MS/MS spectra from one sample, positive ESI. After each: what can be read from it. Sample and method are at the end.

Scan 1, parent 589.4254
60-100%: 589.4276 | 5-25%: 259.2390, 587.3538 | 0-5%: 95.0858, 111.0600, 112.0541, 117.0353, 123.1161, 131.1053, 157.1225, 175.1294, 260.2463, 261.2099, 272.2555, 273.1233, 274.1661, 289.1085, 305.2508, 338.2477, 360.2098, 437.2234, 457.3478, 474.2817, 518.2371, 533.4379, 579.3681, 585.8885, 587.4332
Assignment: Ion formula probably C30H62NaO9+. Another ion of the same compound would help confirm this. Observed at 7.4 min.

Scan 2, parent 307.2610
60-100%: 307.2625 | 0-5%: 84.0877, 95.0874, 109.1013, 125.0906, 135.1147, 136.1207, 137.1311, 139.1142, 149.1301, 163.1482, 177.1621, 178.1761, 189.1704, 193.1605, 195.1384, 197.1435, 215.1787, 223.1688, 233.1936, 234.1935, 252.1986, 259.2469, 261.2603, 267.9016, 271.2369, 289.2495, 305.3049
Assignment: Ion formula probably C20H35O2+. Observed at 7.6 min.

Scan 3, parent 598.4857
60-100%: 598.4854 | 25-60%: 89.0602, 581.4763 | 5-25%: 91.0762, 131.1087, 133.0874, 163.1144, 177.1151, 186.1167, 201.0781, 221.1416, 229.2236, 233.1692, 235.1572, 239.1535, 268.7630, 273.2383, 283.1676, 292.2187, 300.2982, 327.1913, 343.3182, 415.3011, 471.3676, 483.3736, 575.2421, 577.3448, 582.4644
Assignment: Ion formula probably C31H68NO9+. This scan alone may not settle the call. Observed at 7.6 min.

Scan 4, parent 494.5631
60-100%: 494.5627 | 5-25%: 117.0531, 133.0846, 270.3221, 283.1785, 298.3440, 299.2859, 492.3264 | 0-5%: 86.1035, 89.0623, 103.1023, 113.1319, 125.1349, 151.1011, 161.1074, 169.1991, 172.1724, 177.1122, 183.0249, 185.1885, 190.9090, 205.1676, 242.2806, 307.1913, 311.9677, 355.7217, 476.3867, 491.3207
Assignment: Ion formula probably C34H72N+. This scan alone may not settle the call. Observed at 7.7 min.

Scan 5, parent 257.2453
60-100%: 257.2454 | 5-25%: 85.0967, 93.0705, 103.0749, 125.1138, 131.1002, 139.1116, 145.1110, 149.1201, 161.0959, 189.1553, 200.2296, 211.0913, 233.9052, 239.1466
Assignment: Ion formula C16H33O2+; adduct and structure open. This scan alone may not settle the call. Observed at 7.6 min.

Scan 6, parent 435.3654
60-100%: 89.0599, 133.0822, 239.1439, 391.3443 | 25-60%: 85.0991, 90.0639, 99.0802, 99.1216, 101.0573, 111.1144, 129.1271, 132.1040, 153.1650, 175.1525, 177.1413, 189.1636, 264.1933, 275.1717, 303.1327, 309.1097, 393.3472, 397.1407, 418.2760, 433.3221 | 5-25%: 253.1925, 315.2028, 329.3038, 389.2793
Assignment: Small ions: 153.1650 C11H21+, 89.0599 C4H9O2+. Commonly read as 89.0599 (polyethylene glycol unit), though other structures fit. No confident formula. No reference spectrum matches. Observed at 7.4 min.

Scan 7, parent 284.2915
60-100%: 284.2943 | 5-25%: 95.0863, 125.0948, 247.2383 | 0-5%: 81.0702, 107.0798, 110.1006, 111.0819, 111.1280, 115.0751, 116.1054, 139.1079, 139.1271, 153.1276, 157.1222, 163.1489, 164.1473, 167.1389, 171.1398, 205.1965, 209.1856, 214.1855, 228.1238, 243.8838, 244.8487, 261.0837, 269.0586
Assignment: Ion formula probably C18H38NO+. This scan alone may not settle the call. Observed at 7.7 min.

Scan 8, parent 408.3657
60-100%: 391.3366 [C22H47O5+ loss of NH3] | 25-60%: 175.1511, 195.1212 [C8H19O5+], 392.3435 | 5-25%: 82.0303, 99.1157 [C7H15+], 103.0478, 109.1023 [C8H13+], 121.1028 [C9H13+], 131.0866 [C10H11+], 161.1301, 192.0930, 197.2215, 207.1702, 214.0897, 217.1915, 219.1760 [C15H23O+], 269.1163, 285.2238, 324.2321, 327.2297, 389.3396, 393.3490 | 0-5%: 348.9219, 381.1371
Assignment: Tentatively 2-[2-[2-(2-tetradecoxyethoxy)ethoxy]ethoxy]ethanol, CCCCCCCCCCCCCCOCCOCCOCCOCCO or a related isomer (C22H46O5, [M+NH4]+). Class: Organooxygen compounds. This scan alone may not settle the call. Confidence 0.55. Observed at 7.4 min.
Candidates for C22H46O5 [M+NH4]+, with the chance of each: 2-[2-[2-(2-tetradecoxyethoxy)ethoxy]ethoxy]ethanol, CCCCCCCCCCCCCCOCCOCCOCCOCCO (0.55); other (0.45)

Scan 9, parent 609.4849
60-100%: 259.2409 [C19H31+] | 25-60%: 305.2460 [C20H33O2+] | 5-25%: 260.2447, 306.2509 | 0-5%: 135.1171 [C10H15+], 177.1627 [C13H21+], 261.2485, 287.2376
Assignment: Ion formula C40H65O4+; adduct and structure open. This scan alone may not settle the call. Confidence 0.92. Observed at 7.4 min.
Candidates for C20H32O2 [2M+H]+, with the chance of each: 8(14)-Abietenic acid, CC(C)C1C=C2CCC3C(C)(C(=O)O)CCCC3(C)C2CC1 (0.28); Dihydroisopimaric acid, CCC1(C)CCC2C(=CCC3C(C)(C(=O)O)CCCC23C)C1 (0.09); CC(C)C1CCC2(C)C(CCC3C4(C)CCCC32OC4=O)C1 (0.06); other (0.57)

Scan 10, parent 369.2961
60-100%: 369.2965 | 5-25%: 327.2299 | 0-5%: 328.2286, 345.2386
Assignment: Ion formula C20H42NaO4+; adduct and structure open. Another ion of the same compound would help confirm this. Observed at 7.4 min.

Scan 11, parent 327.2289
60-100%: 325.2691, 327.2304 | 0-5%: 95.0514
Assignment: Ion formula probably C20H32NaO2+. Another ion of the same compound would help confirm this. Observed at 7.4 min.

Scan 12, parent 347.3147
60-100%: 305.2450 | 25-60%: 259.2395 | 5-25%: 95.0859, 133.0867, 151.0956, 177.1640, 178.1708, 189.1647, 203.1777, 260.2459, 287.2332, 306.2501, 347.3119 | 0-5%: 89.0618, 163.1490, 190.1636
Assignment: Ion formula C20H43O4+; adduct and structure open. Some main peaks are unassigned, so the spectrum may be mixed. Observed at 7.4 min.

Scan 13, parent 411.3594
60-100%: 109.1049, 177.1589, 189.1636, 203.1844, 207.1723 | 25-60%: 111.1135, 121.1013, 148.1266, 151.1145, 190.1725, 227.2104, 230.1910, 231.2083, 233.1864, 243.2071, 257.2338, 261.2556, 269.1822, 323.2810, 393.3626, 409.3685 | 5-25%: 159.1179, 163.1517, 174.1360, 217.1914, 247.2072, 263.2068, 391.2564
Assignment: Ion formula probably C29H47O+. This scan alone may not settle the call. Some main peaks are unassigned, so the spectrum may be mixed. Observed at 7.6 min.

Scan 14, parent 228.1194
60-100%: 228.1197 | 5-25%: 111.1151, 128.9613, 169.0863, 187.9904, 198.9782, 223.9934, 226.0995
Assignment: Ion formula C9H19NNaO4+; adduct and structure open. Another ion of the same compound would help confirm this. Observed at 7.6 min.

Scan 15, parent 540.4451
60-100%: 523.4182 [C28H59O8+ loss of NH3], 540.4457 [C28H62NO8+ (precursor)] | 5-25%: 89.0619, 103.0725, 133.0868, 177.1131, 197.2265 [C14H29+], 229.2148 [C14H29O2+], 285.2770 [C18H37O2+], 327.1977 [C14H31O8+], 497.3546, 524.4268 | 0-5%: 134.0872, 185.1868, 221.1360, 265.1564, 273.2425, 287.2573 [C17H35O3+], 323.2338, 328.2012, 329.3038, 518.1422, 523.5541, 525.4331, 537.6136, 538.3593, 538.6133
Assignment: Tentatively CCCCCCCCCCCCCCOCCOCCOCCOCCOCCOCCOCCO or a related isomer (C28H58O8, [M+NH4]+). Confidence 0.61. Observed at 7.3 min.
Candidates for C28H58O8 [M+NH4]+, with the chance of each: CCCCCCCCCCCCCCOCCOCCOCCOCCOCCOCCOCCO (0.61); other (0.39)

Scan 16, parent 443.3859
60-100%: 425.3741 [C30H49O+ loss of H2O] | 25-60%: 191.1790 [C14H23+], 441.3202 | 5-25%: 95.0854 [C7H11+], 117.0928 [C6H13O2+], 127.1091, 147.1153 [C11H15+], 149.1341 [C11H17+], 161.1251, 173.1336 [C13H17+], 187.1615, 190.1626, 191.1271, 203.1778 [C15H23+], 205.0227, 209.1873 [C14H25O+], 217.1935 [C16H25+], 219.2024, 225.0544, 233.1875 [C16H25O+], 237.1849 [C15H25O2+], 263.2297, 297.1816, 358.2810, 419.2117, 420.2160, 426.2775, 443.3856 [C30H51O2+ (precursor)]
Assignment: Ion formula probably C30H51O2+. Confidence 0.82. Observed at 7.6 min.

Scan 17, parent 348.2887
60-100%: 307.2605 [C20H35O2+ loss of C2H3N] | 5-25%: 95.0847 [C7H11+], 106.0744, 165.1714, 191.1898, 195.1399 [C12H19O2+], 201.1738, 215.1744, 240.2285, 271.2561, 306.2715, 308.2624, 309.2645, 309.2926 | 0-5%: 151.1509, 228.1891, 306.1058, 327.9934
Assignment: Ion formula probably C22H38NO2+. Confidence 0.79. Observed at 7.7 min.

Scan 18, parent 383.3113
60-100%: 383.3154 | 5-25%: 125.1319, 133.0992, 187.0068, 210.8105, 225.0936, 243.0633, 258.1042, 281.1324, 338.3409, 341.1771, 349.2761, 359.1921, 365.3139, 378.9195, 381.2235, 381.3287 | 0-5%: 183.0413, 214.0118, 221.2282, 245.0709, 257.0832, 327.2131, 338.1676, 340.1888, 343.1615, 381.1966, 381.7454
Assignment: Ion formula C21H44NaO4+; adduct and structure open. Another ion of the same compound would help confirm this. Observed at 7.8 min.

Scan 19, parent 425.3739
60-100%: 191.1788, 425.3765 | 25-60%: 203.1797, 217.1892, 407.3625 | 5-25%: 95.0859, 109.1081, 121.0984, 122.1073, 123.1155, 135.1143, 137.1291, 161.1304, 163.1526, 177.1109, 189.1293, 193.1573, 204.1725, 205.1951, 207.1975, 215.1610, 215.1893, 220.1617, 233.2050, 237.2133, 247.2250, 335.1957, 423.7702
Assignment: Ion formula probably C30H49O+. Observed at 7.5 min.

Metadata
Sample origin: Homo sapiens
Instrument: maXis
Study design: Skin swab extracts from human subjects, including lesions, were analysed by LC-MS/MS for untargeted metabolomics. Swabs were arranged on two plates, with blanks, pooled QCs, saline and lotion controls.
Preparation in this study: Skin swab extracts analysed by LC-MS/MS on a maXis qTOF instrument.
This injection: material: skin swab extract
Data set: skin swabs
